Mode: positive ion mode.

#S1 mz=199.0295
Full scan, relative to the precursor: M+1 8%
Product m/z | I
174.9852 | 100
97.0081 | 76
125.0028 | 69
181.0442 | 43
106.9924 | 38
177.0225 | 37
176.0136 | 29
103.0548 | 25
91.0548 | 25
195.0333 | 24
No confident match or formula. Elutes at 292 s. Collision energy 55.

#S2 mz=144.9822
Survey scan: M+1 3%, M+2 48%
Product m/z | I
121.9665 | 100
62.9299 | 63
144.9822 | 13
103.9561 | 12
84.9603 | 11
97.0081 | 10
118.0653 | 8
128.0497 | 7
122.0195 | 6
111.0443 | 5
Likely inorganic or metal-containing ion. Estimated probability 0.80. Elutes at 292 s. Collision energy 55.

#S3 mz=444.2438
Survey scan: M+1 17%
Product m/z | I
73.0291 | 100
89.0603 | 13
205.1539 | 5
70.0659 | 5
C18H38NO11+; most likely C18H34O11 as [M+NH4]+. No structure assigned. Estimated probability 0.76. Elutes at 292 s. Collision energy 55.
Structure candidates for C18H34O11 [M+NH4]+, most likely first: O=C(O)CCOCCOCCOCCOCCOCCOCCOCCC(=O)O, p=0.15; O=COCCOCCOCCOCCOCCOCCOCCOCCOC=O (in silico), p=0.14; none of these, p=0.71

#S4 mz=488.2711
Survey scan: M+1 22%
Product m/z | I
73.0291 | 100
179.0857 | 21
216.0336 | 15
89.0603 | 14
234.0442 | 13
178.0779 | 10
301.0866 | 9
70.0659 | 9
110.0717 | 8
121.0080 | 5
Tentatively O=C(O)CCOCCOCCOCCOCCOCCOCCOCCOCCC(=O)O (C20H38O12, [M+NH4]+). Estimated probability 0.53. Elutes at 293 s. Collision energy 55.
Structure candidates for C20H38O12 [M+NH4]+, most likely first: O=C(O)CCOCCOCCOCCOCCOCCOCCOCCOCCC(=O)O, p=0.53; O=C(CCC(=O)OCCOCCOCCOCCO)OCCOCCOCCOCCO, p=0.05; COC(=O)COCCOCCOCCOCCOCCOCCOCCOCC(=O)OC, p=0.04; none of these, p=0.38

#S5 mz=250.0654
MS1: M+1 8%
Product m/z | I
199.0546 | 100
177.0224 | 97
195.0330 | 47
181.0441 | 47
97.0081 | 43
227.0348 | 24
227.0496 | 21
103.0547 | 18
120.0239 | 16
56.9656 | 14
Fragments with one fitting formula: 103.0547 C8H7+. Elutes at 293 s. Collision energy 55.

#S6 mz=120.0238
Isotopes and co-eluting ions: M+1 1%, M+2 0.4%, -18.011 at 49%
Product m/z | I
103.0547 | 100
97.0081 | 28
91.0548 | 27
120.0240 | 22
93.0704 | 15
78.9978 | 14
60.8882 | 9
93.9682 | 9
Not annotated. Elutes at 294 s. Collision energy 55.

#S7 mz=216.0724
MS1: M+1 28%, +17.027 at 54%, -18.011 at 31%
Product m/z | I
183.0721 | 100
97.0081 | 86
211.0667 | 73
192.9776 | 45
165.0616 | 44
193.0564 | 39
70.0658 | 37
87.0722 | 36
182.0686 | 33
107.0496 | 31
Unassigned. Elutes at 294 s. Collision energy 55.

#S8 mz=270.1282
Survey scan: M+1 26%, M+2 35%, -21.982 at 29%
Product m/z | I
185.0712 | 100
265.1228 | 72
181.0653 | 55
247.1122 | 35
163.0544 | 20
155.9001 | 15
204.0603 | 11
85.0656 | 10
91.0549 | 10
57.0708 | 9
Probably not a sample metabolite as such: calcium adduct ion, CaC14H20N3+. Estimated probability 0.55. Elutes at 295 s. Collision energy 55.

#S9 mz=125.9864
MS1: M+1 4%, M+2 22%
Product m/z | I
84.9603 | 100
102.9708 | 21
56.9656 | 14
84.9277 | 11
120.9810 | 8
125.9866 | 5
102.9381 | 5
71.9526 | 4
Probably not a sample metabolite as such: calcium adduct ion, CaC3H4NO2+. Estimated probability 0.65. Elutes at 295 s. Collision energy 55.

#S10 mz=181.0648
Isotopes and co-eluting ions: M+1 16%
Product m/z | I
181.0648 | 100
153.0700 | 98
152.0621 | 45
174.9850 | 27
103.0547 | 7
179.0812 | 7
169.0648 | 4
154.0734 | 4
C13H9O+; most likely C13H8O as [M+H]+. No structure assigned. Estimated probability 0.83. Elutes at 295 s. Collision energy 55.
Structure candidates for C13H8O [M+H]+, most likely first: Fluorenone, O=C1c2ccccc2-c2ccccc21, p=0.43; Phenalen-1-one, O=C1C=Cc2cccc3cccc1c23, p=0.06; none of these, p=0.51

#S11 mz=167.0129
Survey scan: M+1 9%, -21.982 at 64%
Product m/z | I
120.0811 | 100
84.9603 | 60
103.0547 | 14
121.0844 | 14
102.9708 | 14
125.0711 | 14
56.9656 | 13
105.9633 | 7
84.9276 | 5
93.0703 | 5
Not annotated. Elutes at 295 s. Collision energy 55.

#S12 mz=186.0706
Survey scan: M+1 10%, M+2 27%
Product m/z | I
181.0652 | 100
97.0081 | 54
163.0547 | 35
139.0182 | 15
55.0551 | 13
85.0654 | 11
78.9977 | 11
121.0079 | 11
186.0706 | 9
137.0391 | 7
Fragments with one fitting formula: 85.0654 C5H9O+. Elutes at 296 s. Collision energy 55.

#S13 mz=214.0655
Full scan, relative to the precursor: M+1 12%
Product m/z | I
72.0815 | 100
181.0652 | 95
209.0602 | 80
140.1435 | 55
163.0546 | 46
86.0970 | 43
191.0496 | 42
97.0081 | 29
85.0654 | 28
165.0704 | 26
Fragments with one fitting formula: 85.0654 C5H9O+, 72.0815 C4H10N+. Elutes at 297 s. Collision energy 55.

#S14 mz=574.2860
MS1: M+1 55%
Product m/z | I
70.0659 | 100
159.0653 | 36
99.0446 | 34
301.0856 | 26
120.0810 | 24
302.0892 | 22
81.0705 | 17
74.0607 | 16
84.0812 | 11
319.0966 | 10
Fragments with one fitting formula: 120.0810 C8H10N+, 99.0446 C5H7O2+, 84.0812 C5H10N+, 81.0705 C6H9+, 74.0607 C3H8NO+, 70.0659 C4H8N+. Elutes at 297 s. Collision energy 55.

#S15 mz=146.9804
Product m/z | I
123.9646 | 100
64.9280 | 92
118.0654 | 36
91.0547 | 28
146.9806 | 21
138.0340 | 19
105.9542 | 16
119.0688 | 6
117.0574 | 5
Likely inorganic or metal-containing ion. Estimated probability 0.80. Elutes at 297 s. Collision energy 55.

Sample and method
Organism or sample type: Bacteroides fragilis
Acquired on: Thermo Q-Exactive HF
Treatment: 13C-labelled inulin tracer
Strain: ATCC 25285
Time: 24 h
Method: Fmoc-derivatization-LC-HRMS
Material: microbial cells
Sample metadata: sample source: Bacteroides fragilis cells
Title: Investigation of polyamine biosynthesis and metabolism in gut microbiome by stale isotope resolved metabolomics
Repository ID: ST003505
